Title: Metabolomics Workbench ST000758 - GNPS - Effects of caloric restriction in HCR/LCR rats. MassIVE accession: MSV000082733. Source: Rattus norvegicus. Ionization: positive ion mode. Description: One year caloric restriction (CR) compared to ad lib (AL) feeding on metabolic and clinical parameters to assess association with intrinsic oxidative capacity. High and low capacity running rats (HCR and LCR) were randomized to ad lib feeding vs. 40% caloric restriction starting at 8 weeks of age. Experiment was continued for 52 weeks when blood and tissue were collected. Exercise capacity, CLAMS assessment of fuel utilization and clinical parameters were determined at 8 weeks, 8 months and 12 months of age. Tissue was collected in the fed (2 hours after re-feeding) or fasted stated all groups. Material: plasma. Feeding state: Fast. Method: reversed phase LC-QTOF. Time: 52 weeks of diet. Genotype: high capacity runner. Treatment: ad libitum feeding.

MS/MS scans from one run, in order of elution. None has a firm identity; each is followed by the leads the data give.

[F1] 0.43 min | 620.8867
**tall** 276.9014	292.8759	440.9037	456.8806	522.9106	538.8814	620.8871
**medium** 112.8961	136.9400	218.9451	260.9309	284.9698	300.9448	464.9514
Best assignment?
Likely inorganic or metal-containing ion. (p = 0.80)

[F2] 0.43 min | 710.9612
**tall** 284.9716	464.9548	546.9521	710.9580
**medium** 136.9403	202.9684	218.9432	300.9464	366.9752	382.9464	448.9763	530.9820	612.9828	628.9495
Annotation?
Reads as salt cluster ion (C14H24O18PNa7K+). (p = 0.92)

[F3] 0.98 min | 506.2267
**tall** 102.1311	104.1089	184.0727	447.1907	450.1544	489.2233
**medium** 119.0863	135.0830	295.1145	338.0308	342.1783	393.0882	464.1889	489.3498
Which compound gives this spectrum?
By mass alone: 119.0863 C9H11+. Formula: undetermined. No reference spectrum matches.

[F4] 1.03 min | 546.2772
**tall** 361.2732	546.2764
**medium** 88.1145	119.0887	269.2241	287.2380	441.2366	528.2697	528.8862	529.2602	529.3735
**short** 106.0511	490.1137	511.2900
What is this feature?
Mass differences fit H2O to 528.2697. Formula: undetermined. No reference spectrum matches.

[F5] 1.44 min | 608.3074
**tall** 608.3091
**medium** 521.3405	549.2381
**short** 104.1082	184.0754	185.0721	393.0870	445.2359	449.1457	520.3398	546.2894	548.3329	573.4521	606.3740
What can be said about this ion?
A weak lead: LPC 22:5, C30H52NO7P, [M+K]+. (p = 0.59).
Peak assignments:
608.3091: C30H52KNO7P+ (precursor)
549.2381: C27H43KO7P+ (loss of C3H9N)
546.2894: C29H48KO5P+•
521.3405: C30H50O5P+ (loss of H2KNO2)
393.0870: C17H23KO6P+
184.0754: C12H10NO+
104.1082: C5H14NO+

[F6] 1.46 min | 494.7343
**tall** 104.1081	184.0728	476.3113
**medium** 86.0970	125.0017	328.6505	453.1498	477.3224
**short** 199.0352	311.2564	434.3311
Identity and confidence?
By mass alone: 104.1081 C5H14NO+, 86.0970 C5H12N+. Commonly read as 104.1081 (choline), though other structures fit. Formula: undetermined. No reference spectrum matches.

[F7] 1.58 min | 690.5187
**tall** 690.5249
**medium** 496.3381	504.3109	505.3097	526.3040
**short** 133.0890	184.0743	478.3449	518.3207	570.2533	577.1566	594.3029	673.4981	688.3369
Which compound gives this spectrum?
Mass differences fit NH3 to 673.4981. Formula: undetermined. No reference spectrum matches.

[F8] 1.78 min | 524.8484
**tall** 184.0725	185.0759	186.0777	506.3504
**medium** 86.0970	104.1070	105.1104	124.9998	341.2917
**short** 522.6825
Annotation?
By mass alone: 104.1070 C5H14NO+, 86.0970 C5H12N+. Commonly read as 104.1070 (choline), though other structures fit. Formula: undetermined. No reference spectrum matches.
